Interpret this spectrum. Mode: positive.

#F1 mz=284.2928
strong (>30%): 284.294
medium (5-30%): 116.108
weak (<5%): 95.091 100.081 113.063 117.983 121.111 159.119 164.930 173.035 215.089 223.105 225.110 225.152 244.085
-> Tentative composition C18H38NO+. Retention time: 7.8 min.

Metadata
Acquired on: maXis
Study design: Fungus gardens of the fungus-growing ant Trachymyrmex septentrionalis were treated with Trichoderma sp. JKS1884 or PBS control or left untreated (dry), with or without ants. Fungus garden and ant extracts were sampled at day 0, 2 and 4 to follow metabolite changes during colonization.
Sample: run type: blank
Title: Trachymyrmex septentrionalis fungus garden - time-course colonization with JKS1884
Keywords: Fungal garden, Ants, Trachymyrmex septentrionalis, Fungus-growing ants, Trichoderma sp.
